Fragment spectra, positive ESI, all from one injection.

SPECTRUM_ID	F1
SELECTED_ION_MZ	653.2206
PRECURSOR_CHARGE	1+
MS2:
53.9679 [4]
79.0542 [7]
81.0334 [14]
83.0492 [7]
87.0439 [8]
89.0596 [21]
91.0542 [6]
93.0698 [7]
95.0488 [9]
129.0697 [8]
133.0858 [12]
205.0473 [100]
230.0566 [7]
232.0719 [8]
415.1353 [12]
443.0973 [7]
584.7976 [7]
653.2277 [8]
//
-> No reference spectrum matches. Ranked ion formulas (unconfirmed): C32H38NaO13+ 0.22. Fragments with one fitting formula: 133.0858 C6H13O3+, 129.0697 C10H9+, 95.0488 C6H7O+, 93.0698 C7H9+, 91.0542 C7H7+, 89.0596 C4H9O2+, 87.0439 C4H7O2+, 83.0492 C5H7O+, 81.0334 C5H5O+, 79.0542 C6H7+. Commonly read as 89.0596 (polyethylene glycol unit), though other structures fit. Retention 200 s.

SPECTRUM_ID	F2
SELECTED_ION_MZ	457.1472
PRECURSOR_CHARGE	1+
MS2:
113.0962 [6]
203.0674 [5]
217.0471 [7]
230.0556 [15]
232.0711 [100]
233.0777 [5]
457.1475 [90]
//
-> Likely formula C22H26O9 ([M+Na]+, ion C22H26NaO9+). Estimated probability 0.90. Retention 191 s.
Peaks:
  113.0962: C7H13O+
  203.0674: C10H12NaO3+
  217.0471: C10H10NaO4+
  230.0556: C11H11NaO4+•
  232.0711: C11H13NaO4+•
  233.0777: C11H14NaO4+
  457.1475: C22H26NaO9+ (precursor)
Candidates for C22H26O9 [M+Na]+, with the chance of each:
  COc1cc(C(=O)C(CO)Oc2c(OC)cc(C=CCO)cc2OC)cc(OC)c1O (in silico) 0.12
  COc1cc(C(O)C(CO)Oc2c(OC)cc(C=CCO)cc2OC)cc2c1OCO2 (in silico) 0.05
  other 0.83

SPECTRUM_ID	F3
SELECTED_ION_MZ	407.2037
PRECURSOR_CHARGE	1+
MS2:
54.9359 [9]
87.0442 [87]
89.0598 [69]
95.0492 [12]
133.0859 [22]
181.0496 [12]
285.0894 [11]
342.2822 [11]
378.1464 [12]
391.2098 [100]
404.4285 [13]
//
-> Best ion formula, uncertain: C20H32NaO7+. A better scan would help confirm this. Estimated probability 0.73. Retention 178 s.
Peaks:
  87.0442: C4H7O2+
  89.0598: C4H9O2+
  95.0492: C6H7O+
  133.0859: C6H13O3+
  181.0496: C9H9O4+

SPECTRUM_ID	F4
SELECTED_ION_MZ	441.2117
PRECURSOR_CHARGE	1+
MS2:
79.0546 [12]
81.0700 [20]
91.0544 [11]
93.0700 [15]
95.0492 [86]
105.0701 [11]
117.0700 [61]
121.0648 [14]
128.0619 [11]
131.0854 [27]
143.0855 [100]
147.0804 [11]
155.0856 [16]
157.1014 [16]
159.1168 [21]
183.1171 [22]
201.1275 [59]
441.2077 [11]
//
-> Likely formula C22H32O9 ([M+H]+, ion C22H33O9+). Estimated probability 0.85. Retention 246 s.
Peaks:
  79.0546: C6H7+
  81.0700: C6H9+
  91.0544: C7H7+
  93.0700: C7H9+
  95.0492: C6H7O+
  105.0701: C8H9+
  117.0700: C9H9+
  121.0648: C8H9O+
  128.0619: C10H8+•
  131.0854: C10H11+
  143.0855: C11H11+
  147.0804: C10H11O+
  155.0856: C12H11+
  157.1014: C12H13+
  159.1168: C12H15+
  183.1171: C14H15+
  201.1275: C14H17O+
  441.2077: C22H33O9+ (precursor)

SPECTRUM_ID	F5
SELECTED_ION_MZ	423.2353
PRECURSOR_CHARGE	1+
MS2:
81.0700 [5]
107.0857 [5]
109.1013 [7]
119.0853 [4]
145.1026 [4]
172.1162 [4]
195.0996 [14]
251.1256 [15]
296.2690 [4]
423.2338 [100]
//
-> Likely formula C21H36O7 ([M+Na]+, ion C21H36NaO7+). Estimated probability 0.77. Retention 270 s.
Peaks:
  81.0700: C6H9+
  107.0857: C8H11+
  109.1013: C8H13+
  119.0853: C9H11+
  195.0996: C9H16NaO3+
  251.1256: C12H20NaO4+
  423.2338: C21H36NaO7+ (precursor)

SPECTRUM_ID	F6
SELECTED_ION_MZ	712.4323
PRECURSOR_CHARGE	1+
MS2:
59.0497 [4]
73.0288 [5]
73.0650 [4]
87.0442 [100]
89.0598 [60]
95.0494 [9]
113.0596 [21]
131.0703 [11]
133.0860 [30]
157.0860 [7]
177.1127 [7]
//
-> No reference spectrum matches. No formula scored well. Fragments with one fitting formula: 157.0860 C8H13O3+, 133.0860 C6H13O3+, 131.0703 C6H11O3+, 113.0596 C6H9O2+, 95.0494 C6H7O+, 89.0598 C4H9O2+, 87.0442 C4H7O2+. Commonly read as 133.0860 (polyethylene glycol unit), 89.0598 (polyethylene glycol unit), though other structures fit. Retention 169 s.

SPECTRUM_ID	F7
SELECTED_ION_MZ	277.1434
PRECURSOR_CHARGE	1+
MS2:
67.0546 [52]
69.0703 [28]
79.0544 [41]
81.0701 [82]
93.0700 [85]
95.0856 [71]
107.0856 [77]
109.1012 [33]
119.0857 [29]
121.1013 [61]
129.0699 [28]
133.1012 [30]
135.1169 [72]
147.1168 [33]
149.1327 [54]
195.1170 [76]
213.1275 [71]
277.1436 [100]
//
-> Best ion formula, uncertain: C16H21O4+. Estimated probability 0.84. Retention 251 s.
Peaks:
  67.0546: C5H7+
  69.0703: C5H9+
  79.0544: C6H7+
  81.0701: C6H9+
  93.0700: C7H9+
  95.0856: C7H11+
  107.0856: C8H11+
  109.1012: C8H13+
  119.0857: C9H11+
  121.1013: C9H13+
  129.0699: C10H9+
  133.1012: C10H13+
  135.1169: C10H15+
  147.1168: C11H15+
  149.1327: C11H17+
  195.1170: C15H15+
  213.1275: C15H17O+
  277.1436: C16H21O4+ (precursor)

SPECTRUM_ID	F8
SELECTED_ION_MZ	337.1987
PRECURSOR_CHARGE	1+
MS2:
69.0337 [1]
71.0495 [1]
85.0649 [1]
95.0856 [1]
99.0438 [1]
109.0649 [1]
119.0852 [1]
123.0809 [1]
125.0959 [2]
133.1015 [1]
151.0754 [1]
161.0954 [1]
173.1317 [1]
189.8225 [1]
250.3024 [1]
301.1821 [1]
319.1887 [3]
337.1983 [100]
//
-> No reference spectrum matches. Ranked ion formulas (unconfirmed): C17H30NaO5+ 0.15. Neutral losses: H2O to 319.1887. Fragments with one fitting formula: 133.1015 C10H13+, 125.0959 C8H13O+, 123.0809 C8H11O+, 119.0852 C9H11+, 109.0649 C7H9O+, 99.0438 C5H7O2+, 95.0856 C7H11+, 85.0649 C5H9O+, 71.0495 C4H7O+, 69.0337 C4H5O+. Retention 197 s.

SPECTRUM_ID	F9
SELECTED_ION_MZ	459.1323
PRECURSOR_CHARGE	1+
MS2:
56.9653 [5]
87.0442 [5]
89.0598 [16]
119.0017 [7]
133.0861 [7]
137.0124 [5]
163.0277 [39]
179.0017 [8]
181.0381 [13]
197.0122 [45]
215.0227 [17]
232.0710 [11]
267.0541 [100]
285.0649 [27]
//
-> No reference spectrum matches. No formula scored well. Fragments with one fitting formula: 133.0861 C6H13O3+, 89.0598 C4H9O2+, 87.0442 C4H7O2+. Commonly read as 89.0598 (polyethylene glycol unit), though other structures fit. Retention 184 s.

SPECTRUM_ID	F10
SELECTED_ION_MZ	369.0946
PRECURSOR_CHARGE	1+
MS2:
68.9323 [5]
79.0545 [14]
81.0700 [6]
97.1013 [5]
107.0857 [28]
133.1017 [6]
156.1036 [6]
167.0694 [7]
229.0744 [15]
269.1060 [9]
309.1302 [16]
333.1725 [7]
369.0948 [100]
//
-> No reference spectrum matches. No formula scored well. Fragments with one fitting formula: 133.1017 C10H13+, 107.0857 C8H11+, 97.1013 C7H13+, 81.0700 C6H9+, 79.0545 C6H7+. Retention 234 s.

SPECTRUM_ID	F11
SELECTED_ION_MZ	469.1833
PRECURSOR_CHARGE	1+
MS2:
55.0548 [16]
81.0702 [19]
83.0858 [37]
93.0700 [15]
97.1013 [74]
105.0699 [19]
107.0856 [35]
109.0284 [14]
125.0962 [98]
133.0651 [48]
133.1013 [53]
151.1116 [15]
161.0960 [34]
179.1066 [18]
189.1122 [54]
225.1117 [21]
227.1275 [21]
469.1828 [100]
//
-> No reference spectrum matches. Ranked ion formulas (unconfirmed): C19H34O11P+ 0.44; C24H30NaO8+ 0.12. Fragments with one fitting formula: 151.1116 C10H15O+, 133.1013 C10H13+, 125.0962 C8H13O+, 109.0284 C6H5O2+, 107.0856 C8H11+, 105.0699 C8H9+, 97.1013 C7H13+, 93.0700 C7H9+, 83.0858 C6H11+, 81.0702 C6H9+, 55.0548 C4H7+. Retention 249 s.

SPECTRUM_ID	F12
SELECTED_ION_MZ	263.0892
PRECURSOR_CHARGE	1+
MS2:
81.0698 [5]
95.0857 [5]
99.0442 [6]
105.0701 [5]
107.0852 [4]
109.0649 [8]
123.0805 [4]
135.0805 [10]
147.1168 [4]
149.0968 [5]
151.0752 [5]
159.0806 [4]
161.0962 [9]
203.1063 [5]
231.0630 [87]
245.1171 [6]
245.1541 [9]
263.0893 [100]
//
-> Likely formula C12H16O5 ([M+Na]+, ion C12H16NaO5+). Estimated probability 0.86. Retention 192 s.
Peaks:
  81.0698: C6H9+
  95.0857: C7H11+
  99.0442: C5H7O2+
  105.0701: C8H9+
  107.0852: C8H11+
  109.0649: C7H9O+
  123.0805: C8H11O+
  135.0805: C9H11O+
  149.0968: C10H13O+
  151.0752: C9H11O2+
  159.0806: C11H11O+
  161.0962: C11H13O+
  231.0630: C11H12NaO4+
  263.0893: C12H16NaO5+ (precursor)

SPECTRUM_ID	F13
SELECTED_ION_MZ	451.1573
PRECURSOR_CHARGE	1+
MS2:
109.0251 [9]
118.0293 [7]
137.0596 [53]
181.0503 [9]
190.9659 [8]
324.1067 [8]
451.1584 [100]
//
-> Best ion formula, uncertain: C20H28NaO10+. A better scan would help confirm this. Estimated probability 0.86. Retention 173 s.
Peaks:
  109.0251: C4H6NaO2+
  137.0596: C8H9O2+
  181.0503: C9H9O4+
  451.1584: C20H28NaO10+ (precursor)

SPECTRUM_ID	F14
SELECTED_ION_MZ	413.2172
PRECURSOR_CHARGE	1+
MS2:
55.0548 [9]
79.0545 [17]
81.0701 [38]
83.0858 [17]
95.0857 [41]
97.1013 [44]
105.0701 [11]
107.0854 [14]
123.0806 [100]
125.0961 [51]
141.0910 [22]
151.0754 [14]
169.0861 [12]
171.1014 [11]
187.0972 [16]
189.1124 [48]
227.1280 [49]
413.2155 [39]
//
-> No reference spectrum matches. Ranked ion formulas (unconfirmed): C21H33O8+ 0.84. The first would be C21H32O8 as [M+H]+. Under C21H33O8+: assigned ions: 227.1280 C12H19O4+, 189.1124 C9H17O4+, 187.0972 C9H15O4+, 171.1014 C9H15O3+, 169.0861 C9H13O3+, 151.0754 C9H11O2+, 141.0910 C8H13O2+, 125.0961 C8H13O+, 123.0806 C8H11O+, 107.0854 C8H11+, 105.0701 C8H9+, 97.1013 C7H13+, 95.0857 C7H11+, 83.0858 C6H11+, 81.0701 C6H9+, 79.0545 C6H7+, 55.0548 C4H7+. Retention 228 s.

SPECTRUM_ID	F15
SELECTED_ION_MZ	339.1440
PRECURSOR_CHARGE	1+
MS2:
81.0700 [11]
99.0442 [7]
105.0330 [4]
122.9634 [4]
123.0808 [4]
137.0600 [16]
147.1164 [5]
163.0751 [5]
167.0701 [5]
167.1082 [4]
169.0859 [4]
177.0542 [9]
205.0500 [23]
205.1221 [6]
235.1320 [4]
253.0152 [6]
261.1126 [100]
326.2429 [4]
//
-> Likely formula C17H22O7 ([M+H]+, ion C17H23O7+). Estimated probability 0.85. Retention 220 s.
Peaks:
  81.0700: C6H9+
  99.0442: C5H7O2+
  105.0330: C7H5O+
  123.0808: C8H11O+
  137.0600: C8H9O2+
  147.1164: C11H15+
  163.0751: C10H11O2+
  167.0701: C9H11O3+
  169.0859: C9H13O3+
  177.0542: C10H9O3+
  205.0500: C11H9O4+
  205.1221: C13H17O2+
  235.1320: C14H19O3+
  261.1126: C15H17O4+

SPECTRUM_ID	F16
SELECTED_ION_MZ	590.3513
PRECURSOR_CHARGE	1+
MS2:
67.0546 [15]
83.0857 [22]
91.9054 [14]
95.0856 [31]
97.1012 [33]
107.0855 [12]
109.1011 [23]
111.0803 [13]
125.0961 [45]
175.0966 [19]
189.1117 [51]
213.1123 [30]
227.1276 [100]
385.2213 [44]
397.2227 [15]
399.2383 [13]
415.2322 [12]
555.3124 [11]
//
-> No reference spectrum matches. Ranked ion formulas (unconfirmed): C29H52NO11+ 0.10. Fragments with one fitting formula: 125.0961 C8H13O+, 111.0803 C7H11O+, 109.1011 C8H13+, 107.0855 C8H11+, 97.1012 C7H13+, 95.0856 C7H11+, 83.0857 C6H11+, 67.0546 C5H7+. Retention 291 s.

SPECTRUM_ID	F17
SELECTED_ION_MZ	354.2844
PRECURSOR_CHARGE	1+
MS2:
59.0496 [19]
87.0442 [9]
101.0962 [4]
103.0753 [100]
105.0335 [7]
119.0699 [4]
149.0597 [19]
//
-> Best ion formula, uncertain: C17H40NO6+. Estimated probability 0.64. Retention 290 s.
Peaks:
  59.0496: C3H7O+
  87.0442: C4H7O2+
  101.0962: C6H13O+
  103.0753: C5H11O2+
  105.0335: C7H5O+
  119.0699: C5H11O3+
Candidates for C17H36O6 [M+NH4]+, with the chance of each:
  CCCCOCCOCCOCOCCOCCOCCCC 0.34
  other 0.66

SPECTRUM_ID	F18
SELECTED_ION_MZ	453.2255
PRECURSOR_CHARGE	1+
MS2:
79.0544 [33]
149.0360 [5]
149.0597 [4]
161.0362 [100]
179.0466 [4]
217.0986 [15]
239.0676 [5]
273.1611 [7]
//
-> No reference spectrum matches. Ranked ion formulas (unconfirmed): C20H38O9P+ 0.08. Fragments with one fitting formula: 79.0544 C6H7+. Retention 278 s.

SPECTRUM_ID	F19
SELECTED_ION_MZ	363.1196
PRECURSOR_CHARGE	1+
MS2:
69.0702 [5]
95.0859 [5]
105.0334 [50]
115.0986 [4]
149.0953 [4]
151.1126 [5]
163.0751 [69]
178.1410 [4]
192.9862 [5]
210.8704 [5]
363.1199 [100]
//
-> Best ion formula, uncertain: C20H20NaO5+. This ion alone may not settle the call. Estimated probability 0.63. Retention 289 s.
Peaks:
  69.0702: C5H9+
  95.0859: C7H11+
  105.0334: C7H5O+
  149.0953: C10H13O+
  151.1126: C10H15O+
  163.0751: C10H11O2+
  363.1199: C20H20NaO5+ (precursor)

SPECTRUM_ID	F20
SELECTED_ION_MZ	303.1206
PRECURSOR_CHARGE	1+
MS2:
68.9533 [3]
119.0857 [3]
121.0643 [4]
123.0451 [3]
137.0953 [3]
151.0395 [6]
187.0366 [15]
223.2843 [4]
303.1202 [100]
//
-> Best ion formula, uncertain: C15H20NaO5+. Estimated probability 0.70. Retention 207 s.
Peaks:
  119.0857: C9H11+
  121.0643: C8H9O+
  137.0953: C9H13O+
  151.0395: C8H7O3+
  187.0366: C9H8NaO3+
  303.1202: C15H20NaO5+ (precursor)
Candidates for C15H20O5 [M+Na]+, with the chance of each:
  CC(C)(O)CC(=O)CC(C)(O)c1ccc(C(=O)O)cc1 0.12
  other 0.88

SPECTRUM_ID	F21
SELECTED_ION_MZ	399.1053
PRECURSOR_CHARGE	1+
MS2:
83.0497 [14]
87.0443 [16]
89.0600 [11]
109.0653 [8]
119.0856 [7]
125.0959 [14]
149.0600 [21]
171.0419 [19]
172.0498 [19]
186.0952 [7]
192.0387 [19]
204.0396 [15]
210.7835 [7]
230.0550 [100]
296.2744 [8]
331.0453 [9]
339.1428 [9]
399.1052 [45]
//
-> Best ion formula, uncertain: C19H20NaO8+. A better scan would help confirm this. Estimated probability 0.79. Retention 197 s.
Peaks:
  83.0497: C5H7O+
  87.0443: C4H7O2+
  89.0600: C4H9O2+
  109.0653: C7H9O+
  119.0856: C9H11+
  125.0959: C8H13O+
  149.0600: C9H9O2+
  171.0419: C9H8NaO2+
  172.0498: C9H9NaO2+•
  192.0387: C8H9NaO4+•
  204.0396: C9H9NaO4+•
  230.0550: C11H11NaO4+•
  399.1052: C19H20NaO8+ (precursor)

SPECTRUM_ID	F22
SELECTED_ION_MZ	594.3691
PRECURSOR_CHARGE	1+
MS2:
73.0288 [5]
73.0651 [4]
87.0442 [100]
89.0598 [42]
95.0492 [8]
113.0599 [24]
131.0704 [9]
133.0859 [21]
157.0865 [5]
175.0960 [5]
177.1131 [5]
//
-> Likely formula C25H52O14 ([M+NH4]+, ion C25H56NO14+). Estimated probability 0.71. Retention 166 s.
Peaks:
  73.0288: C3H5O2+
  73.0651: C4H9O+
  87.0442: C4H7O2+
  89.0598: C4H9O2+
  95.0492: C6H7O+
  113.0599: C6H9O2+
  131.0704: C6H11O3+
  133.0859: C6H13O3+
  157.0865: C8H13O3+
  175.0960: C8H15O4+
Candidates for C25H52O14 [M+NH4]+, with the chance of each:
  COC(O)COCCOCCOCCOCCOCCOCCOCCOCCOCCOCCOCCO 0.16
  OCCOCCOCCOCCOCCOCCOCCOCC(O)COCCOCCOCCOCCO (in silico) 0.03
  other 0.81

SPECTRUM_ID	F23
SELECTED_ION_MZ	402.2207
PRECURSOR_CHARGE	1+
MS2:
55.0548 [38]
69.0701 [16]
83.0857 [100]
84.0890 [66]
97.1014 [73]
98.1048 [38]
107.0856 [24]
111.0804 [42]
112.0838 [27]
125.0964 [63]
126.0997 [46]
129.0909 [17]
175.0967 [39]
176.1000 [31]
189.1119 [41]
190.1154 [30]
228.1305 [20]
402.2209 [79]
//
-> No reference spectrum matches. No formula scored well. Fragments with one fitting formula: 129.0909 C7H13O2+, 125.0964 C8H13O+, 111.0804 C7H11O+, 107.0856 C8H11+, 97.1014 C7H13+, 83.0857 C6H11+, 69.0701 C5H9+. Retention 228 s.

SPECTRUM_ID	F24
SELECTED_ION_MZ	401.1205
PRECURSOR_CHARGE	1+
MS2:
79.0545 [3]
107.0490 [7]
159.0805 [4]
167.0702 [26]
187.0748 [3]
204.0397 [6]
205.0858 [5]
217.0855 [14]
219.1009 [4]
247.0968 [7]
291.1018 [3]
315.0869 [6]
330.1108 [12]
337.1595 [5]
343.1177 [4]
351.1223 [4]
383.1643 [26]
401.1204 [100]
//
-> Likely formula C19H22O8 ([M+Na]+, ion C19H22NaO8+). Estimated probability 0.79. Retention 176 s.
Peaks:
  79.0545: C6H7+
  107.0490: C7H7O+
  159.0805: C11H11O+
  167.0702: C9H11O3+
  187.0748: C12H11O2+
  204.0397: C9H9NaO4+•
  205.0858: C12H13O3+
  217.0855: C13H13O3+
  219.1009: C13H15O3+
  247.0968: C14H15O4+
  315.0869: C17H15O6+
  330.1108: C18H18O6+•
  343.1177: C19H19O6+
  401.1204: C19H22NaO8+ (precursor)

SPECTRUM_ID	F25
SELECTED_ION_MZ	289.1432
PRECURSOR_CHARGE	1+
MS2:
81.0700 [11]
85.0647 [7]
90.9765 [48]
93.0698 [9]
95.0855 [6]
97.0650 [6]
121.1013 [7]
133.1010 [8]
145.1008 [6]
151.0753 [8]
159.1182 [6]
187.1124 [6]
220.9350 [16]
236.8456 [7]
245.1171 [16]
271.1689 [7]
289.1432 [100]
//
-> Best ion formula, uncertain: C17H21O4+. Estimated probability 0.83. Retention 272 s.
Peaks:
  81.0700: C6H9+
  85.0647: C5H9O+
  93.0698: C7H9+
  95.0855: C7H11+
  97.0650: C6H9O+
  121.1013: C9H13+
  133.1010: C10H13+
  145.1008: C11H13+
  151.0753: C9H11O2+
  187.1124: C13H15O+
  245.1171: C15H17O3+
  289.1432: C17H21O4+ (precursor)

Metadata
Organism: Homo sapiens
Instrument: Q Exactive
Extract: ethanol-water (1:1)
Time: day 2
Treatment: bacteriophage therapy with antibiotics
Material: nasal cavity swab
Clinical group: Staphylococcus aureus device infection
Method: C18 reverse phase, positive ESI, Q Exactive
Dataset: Bacteriophage
Keywords: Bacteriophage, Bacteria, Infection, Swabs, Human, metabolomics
